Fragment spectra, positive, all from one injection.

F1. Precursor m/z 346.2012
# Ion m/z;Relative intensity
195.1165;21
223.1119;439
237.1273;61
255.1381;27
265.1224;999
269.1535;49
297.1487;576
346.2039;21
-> Likely formula C20H24O4 ([M+NH4]+, ion C20H28NO4+). Confidence 0.90. Retention time: 619 s.
Peaks: m/z 346.2039 C20H28NO4+ precursor; m/z 297.1487 C19H21O3+ loss of CH7NO; m/z 265.1224 C18H17O2+ loss of C2H11NO2; m/z 237.1273 C17H17O+

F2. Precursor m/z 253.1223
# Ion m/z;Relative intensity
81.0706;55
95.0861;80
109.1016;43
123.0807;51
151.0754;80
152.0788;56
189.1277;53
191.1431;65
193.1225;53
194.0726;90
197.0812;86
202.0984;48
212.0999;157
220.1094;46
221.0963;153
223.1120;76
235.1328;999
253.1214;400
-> The ion is C17H17O2+. A better scan would help confirm this. Some main peaks are unassigned, so the spectrum may be mixed. Retention time: 619 s.

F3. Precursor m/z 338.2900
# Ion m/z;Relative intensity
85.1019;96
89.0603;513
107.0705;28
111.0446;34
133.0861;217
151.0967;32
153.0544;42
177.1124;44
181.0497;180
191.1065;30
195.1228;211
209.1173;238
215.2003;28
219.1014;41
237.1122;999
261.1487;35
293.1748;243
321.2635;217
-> Likely formula C17H36O5 ([M+NH4]+, ion C17H40NO5+). Some main peaks are unassigned, so the spectrum may be mixed. Retention time: 602 s.

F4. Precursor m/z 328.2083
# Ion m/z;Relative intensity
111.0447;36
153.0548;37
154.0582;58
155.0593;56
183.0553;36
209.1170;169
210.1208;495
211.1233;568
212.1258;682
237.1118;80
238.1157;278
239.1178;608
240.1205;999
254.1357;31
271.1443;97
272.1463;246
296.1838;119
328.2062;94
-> Mass differences fit CH4O to 296.1838, C4H8 to 272.1463. Retention time: 605 s.

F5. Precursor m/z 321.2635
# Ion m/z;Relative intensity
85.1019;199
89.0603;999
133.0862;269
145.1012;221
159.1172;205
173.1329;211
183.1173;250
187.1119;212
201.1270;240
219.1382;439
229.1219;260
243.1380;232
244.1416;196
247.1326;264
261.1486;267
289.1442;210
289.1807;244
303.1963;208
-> The ion is C17H37O5+. A better scan would help confirm this. Retention time: 602 s.

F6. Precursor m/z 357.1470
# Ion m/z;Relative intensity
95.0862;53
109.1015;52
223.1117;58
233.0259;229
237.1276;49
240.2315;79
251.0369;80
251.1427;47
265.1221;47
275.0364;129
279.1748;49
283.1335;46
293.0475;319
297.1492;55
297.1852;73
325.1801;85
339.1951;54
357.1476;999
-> Low-mass fragments fit 109.1015 C8H13+, 95.0862 C7H11+. Retention time: 620 s.

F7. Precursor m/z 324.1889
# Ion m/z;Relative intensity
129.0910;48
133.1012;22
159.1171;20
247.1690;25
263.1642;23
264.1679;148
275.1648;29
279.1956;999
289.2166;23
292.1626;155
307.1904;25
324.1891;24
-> Likely formula C18H26O5 ([M+H]+, ion C18H27O5+). What was isolated is the M+1 isotope of that ion. Confidence 0.76. Retention time: 609 s.

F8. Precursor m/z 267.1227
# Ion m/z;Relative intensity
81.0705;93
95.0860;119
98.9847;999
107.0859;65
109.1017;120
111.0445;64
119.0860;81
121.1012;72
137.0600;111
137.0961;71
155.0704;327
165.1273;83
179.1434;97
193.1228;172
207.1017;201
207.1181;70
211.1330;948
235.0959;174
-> Ion formula probably C14H19O5+. Confidence 0.75. Retention time: 615 s.
Peaks: m/z 211.1330 C12H19O3+ loss of C2O2; m/z 207.1017 C12H15O3+ loss of C2H4O2; m/z 193.1228 C12H17O2+ loss of C2H2O3; m/z 179.1434 C12H19O+ loss of C2O4; m/z 165.1273 C11H17O+; m/z 155.0704 C8H11O3+; m/z 137.0961 C9H13O+; m/z 137.0600 C8H9O2+; m/z 121.1012 C9H13+; m/z 119.0860 C9H11+; m/z 111.0445 C6H7O2+; m/z 109.1017 C8H13+; m/z 107.0859 C8H11+; m/z 95.0860 C7H11+; m/z 81.0705 C6H9+

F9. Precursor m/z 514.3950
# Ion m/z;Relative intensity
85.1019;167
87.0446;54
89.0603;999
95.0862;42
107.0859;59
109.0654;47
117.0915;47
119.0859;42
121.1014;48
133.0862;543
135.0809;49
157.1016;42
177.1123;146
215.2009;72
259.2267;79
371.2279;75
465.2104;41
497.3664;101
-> Tentatively CCCCCCCCCOCCOCCOCCOCCOCCOCCOCCOCCO (C25H52O9, [M+NH4]+). Likely class: Organooxygen compounds. Confidence 0.61. Retention time: 600 s.
Peaks: m/z 371.2279 C16H35O9+; m/z 259.2267 C15H31O3+; m/z 215.2009 C13H27O2+; m/z 177.1123 C8H17O4+; m/z 157.1016 C12H13+; m/z 135.0809 C9H11O+; m/z 133.0862 C6H13O3+; m/z 121.1014 C9H13+; m/z 119.0859 C9H11+; m/z 117.0915 C6H13O2+; m/z 109.0654 C7H9O+; m/z 107.0859 C8H11+; m/z 95.0862 C7H11+; m/z 89.0603 C4H9O2+; m/z 87.0446 C4H7O2+; m/z 85.1019 C6H13+
Candidates for C25H52O9 [M+NH4]+, with the chance of each: 61% CCCCCCCCCOCCOCCOCCOCCOCCOCCOCCOCCO; 39% none of these

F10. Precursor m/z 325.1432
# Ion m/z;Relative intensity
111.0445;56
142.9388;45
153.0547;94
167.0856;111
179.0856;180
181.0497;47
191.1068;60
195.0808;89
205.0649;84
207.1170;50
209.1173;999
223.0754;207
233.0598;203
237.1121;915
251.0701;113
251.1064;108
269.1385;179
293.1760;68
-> Probably not a sample metabolite as such: calcium adduct ion, CaC14H25N2O4+. Confidence 0.59. Retention time: 616 s.

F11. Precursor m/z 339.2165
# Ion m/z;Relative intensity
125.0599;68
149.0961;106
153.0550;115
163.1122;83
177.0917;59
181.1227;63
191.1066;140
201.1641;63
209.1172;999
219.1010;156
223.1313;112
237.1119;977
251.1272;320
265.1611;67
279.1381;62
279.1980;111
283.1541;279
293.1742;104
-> Likely formula C19H30O5 ([M+H]+, ion C19H31O5+). Retention time: 618 s.

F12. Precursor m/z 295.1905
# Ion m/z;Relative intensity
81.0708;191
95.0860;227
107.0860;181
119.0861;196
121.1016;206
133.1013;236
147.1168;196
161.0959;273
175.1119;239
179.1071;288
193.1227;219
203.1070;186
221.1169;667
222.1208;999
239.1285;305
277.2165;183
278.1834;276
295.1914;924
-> The ion is C17H27O4+. Confidence 1.00. Retention time: 611 s.
Peaks: m/z 295.1914 C17H27O4+ precursor; m/z 239.1285 C13H19O4+ loss of C4H8; m/z 193.1227 C12H17O2+; m/z 179.1071 C11H15O2+; m/z 175.1119 C12H15O+; m/z 161.0959 C11H13O+; m/z 147.1168 C11H15+; m/z 133.1013 C10H13+; m/z 121.1016 C9H13+; m/z 119.0861 C9H11+; m/z 107.0860 C8H11+; m/z 95.0860 C7H11+; m/z 81.0708 C6H9+

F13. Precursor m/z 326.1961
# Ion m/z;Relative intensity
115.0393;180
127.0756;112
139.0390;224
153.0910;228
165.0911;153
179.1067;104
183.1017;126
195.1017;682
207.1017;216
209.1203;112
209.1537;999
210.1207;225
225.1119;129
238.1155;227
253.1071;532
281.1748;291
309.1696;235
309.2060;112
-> Likely formula C17H24O5 ([M+NH4]+, ion C17H28NO5+). Confidence 0.86. Retention time: 614 s.
Peaks: m/z 309.1696 C17H25O5+ loss of NH3; m/z 281.1748 C16H25O4+ loss of CH3NO; m/z 253.1071 C13H17O5+ loss of C4H11N; m/z 209.1537 C13H21O2+; m/z 209.1203 C15H15N+•; m/z 207.1017 C12H15O3+; m/z 195.1017 C11H15O3+; m/z 183.1017 C10H15O3+; m/z 179.1067 C11H15O2+; m/z 165.0911 C10H13O2+; m/z 153.0910 C9H13O2+; m/z 139.0390 C7H7O3+; m/z 127.0756 C7H11O2+; m/z 115.0393 C5H7O3+

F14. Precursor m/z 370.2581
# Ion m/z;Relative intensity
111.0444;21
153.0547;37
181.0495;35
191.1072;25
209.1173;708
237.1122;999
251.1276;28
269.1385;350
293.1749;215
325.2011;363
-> Ion formula probably C20H36NO5+. Confidence 0.60. Retention time: 604 s.
Peaks: m/z 325.2011 C18H29O5+ loss of C2H7N; m/z 293.1749 C17H25O4+ loss of C3H11NO; m/z 269.1385 C14H21O5+; m/z 209.1173 C12H17O3+

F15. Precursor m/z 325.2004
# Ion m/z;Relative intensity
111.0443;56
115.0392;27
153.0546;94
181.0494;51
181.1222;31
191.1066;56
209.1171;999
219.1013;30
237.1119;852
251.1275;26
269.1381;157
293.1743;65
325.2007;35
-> Likely formula C18H28O5 ([M+H]+, ion C18H29O5+). Retention time: 604 s.

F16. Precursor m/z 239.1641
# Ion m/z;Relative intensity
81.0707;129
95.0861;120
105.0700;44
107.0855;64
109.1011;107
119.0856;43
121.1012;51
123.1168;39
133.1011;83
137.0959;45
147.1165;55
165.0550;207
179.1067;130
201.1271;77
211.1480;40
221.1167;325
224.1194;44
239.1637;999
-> Likely formula C14H22O3 ([M+H]+, ion C14H23O3+). Confidence 0.81. Retention time: 620 s.
Peaks: m/z 239.1637 C14H23O3+ precursor; m/z 179.1067 C11H15O2+ loss of C3H8O; m/z 147.1165 C11H15+ loss of C3H8O3; m/z 137.0959 C9H13O+; m/z 133.1011 C10H13+; m/z 123.1168 C9H15+; m/z 121.1012 C9H13+; m/z 119.0856 C9H11+; m/z 109.1011 C8H13+; m/z 107.0855 C8H11+; m/z 105.0700 C8H9+; m/z 95.0861 C7H11+; m/z 81.0707 C6H9+

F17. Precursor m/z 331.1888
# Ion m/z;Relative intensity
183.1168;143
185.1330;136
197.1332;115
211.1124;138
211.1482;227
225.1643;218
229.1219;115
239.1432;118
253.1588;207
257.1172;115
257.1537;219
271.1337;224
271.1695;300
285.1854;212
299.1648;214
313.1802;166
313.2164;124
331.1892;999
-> Mass differences fit H2O to 313.1802, CH4O to 299.1648, CH2O2 to 285.1854, C2H4O2 to 271.1695. Retention time: 606 s.

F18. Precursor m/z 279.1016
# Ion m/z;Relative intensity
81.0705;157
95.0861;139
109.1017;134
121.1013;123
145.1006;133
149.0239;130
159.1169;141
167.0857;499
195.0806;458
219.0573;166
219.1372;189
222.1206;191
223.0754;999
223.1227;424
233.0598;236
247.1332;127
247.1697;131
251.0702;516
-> Ion formula probably C18H15O3+. Confidence 0.66. Retention time: 614 s.
Peaks: m/z 251.0702 C16H11O3+ loss of C2H4; m/z 233.0598 C16H9O2+ loss of C2H6O; m/z 223.0754 C15H11O2+ loss of C3H4O; m/z 195.0806 C14H11O+ loss of C4H4O2; m/z 167.0857 C13H11+; m/z 149.0239 C8H5O3+; m/z 81.0705 C6H9+

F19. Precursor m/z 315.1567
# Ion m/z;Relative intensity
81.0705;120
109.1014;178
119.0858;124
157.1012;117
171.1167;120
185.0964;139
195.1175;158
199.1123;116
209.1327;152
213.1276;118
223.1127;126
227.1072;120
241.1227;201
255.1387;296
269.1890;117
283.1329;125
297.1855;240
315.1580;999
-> Likely formula C17H24O4 ([M+Na]+, ion C17H24NaO4+). Confidence 0.79. Retention time: 603 s.
Peaks: m/z 315.1580 C17H24NaO4+ precursor; m/z 255.1387 C17H19O2+ loss of H5NaO2; m/z 241.1227 C16H17O2+ loss of CH7NaO2; m/z 227.1072 C15H15O2+ loss of C2H9NaO2; m/z 223.1127 C16H15O+ loss of CH9NaO3; m/z 213.1276 C15H17O+; m/z 209.1327 C16H17+; m/z 199.1123 C14H15O+; m/z 195.1175 C15H15+; m/z 185.0964 C13H13O+; m/z 171.1167 C13H15+; m/z 157.1012 C12H13+; m/z 119.0858 C9H11+; m/z 109.1014 C8H13+; m/z 81.0705 C6H9+
Candidates for C17H24O4 [M+Na]+, with the chance of each: 36% Trichodermin, CC(=O)OC1CC2OC3C=C(C)CCC3(C)C1(C)C21CO1; 7% CC(=O)OC1CCC(C)(C)C2CC=C(C=O)C(C=O)C12C; 57% none of these

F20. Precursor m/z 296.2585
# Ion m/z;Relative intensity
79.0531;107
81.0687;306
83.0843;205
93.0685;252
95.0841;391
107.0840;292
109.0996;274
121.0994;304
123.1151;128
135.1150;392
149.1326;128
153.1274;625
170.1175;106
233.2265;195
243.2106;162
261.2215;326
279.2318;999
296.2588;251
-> The ion is C18H34NO2+. A better scan would help confirm this. Retention time: 617 s.

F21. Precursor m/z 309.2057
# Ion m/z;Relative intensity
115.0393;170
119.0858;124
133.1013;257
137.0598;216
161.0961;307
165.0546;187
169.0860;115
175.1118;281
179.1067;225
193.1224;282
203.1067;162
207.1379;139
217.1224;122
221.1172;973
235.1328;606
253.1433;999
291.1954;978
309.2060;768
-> Likely formula C18H28O4 ([M+H]+, ion C18H29O4+). Confidence 0.74. Retention time: 605 s.
Peaks: m/z 309.2060 C18H29O4+ precursor; m/z 291.1954 C18H27O3+ loss of H2O; m/z 235.1328 C14H19O3+ loss of C4H10O; m/z 221.1172 C13H17O3+ loss of C5H12O; m/z 207.1379 C13H19O2+; m/z 193.1224 C12H17O2+; m/z 179.1067 C11H15O2+; m/z 175.1118 C12H15O+; m/z 169.0860 C9H13O3+; m/z 165.0546 C9H9O3+; m/z 161.0961 C11H13O+; m/z 137.0598 C8H9O2+; m/z 133.1013 C10H13+; m/z 119.0858 C9H11+; m/z 115.0393 C5H7O3+

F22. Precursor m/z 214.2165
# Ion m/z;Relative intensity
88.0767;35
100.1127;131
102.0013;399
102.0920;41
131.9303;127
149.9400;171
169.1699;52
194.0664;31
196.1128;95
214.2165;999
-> Ion formula probably C13H28NO+. Retention time: 619 s.

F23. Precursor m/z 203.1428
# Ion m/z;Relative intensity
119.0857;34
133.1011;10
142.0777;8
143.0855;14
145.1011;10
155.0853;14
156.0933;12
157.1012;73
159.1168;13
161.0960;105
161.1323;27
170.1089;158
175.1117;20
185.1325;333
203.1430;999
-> Likely formula C14H18O ([M+H]+, ion C14H19O+). Confidence 0.72. Retention time: 621 s.
Peaks: m/z 203.1430 C14H19O+ precursor; m/z 185.1325 C14H17+ loss of H2O; m/z 175.1117 C12H15O+ loss of C2H4; m/z 170.1089 C13H14+•; m/z 161.1323 C12H17+ loss of C2H2O; m/z 161.0960 C11H13O+ loss of C3H6; m/z 157.1012 C12H13+ loss of C2H6O; m/z 155.0853 C12H11+ loss of C2H8O; m/z 143.0855 C11H11+ loss of C3H8O; m/z 119.0857 C9H11+ loss of C5H8O

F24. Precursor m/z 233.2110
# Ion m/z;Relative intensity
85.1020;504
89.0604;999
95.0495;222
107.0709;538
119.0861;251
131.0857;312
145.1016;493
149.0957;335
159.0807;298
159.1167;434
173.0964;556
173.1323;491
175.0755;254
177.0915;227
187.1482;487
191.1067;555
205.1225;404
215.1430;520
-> [M+H]+ of C13H28O3; a weak lead is 2-(2-nonoxyethoxy)ethanol, CCCCCCCCCOCCOCCO or something close to it. Retention time: 601 s.

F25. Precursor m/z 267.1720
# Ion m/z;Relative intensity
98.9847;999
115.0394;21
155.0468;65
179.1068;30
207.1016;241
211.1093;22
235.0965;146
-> Tentatively Tributyl phosphate, CCCCOP(=O)(OCCCC)OCCCC (C12H27O4P, [M+H]+). Likely class: Organic phosphoric acids and derivatives. Confidence 0.63. Retention time: 613 s.
Peaks: m/z 155.0468 C4H12O4P+; m/z 98.9847 H4O4P+
Candidates for C12H27O4P [M+H]+, with the chance of each: 63% Tributyl phosphate, CCCCOP(=O)(OCCCC)OCCCC; 8% Triisobutyl phosphate, CC(C)COP(=O)(OCC(C)C)OCC(C)C; 29% none of these

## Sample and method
Source given for the study: environmental samples
Mass spectrometer: Q Exactive
Preparation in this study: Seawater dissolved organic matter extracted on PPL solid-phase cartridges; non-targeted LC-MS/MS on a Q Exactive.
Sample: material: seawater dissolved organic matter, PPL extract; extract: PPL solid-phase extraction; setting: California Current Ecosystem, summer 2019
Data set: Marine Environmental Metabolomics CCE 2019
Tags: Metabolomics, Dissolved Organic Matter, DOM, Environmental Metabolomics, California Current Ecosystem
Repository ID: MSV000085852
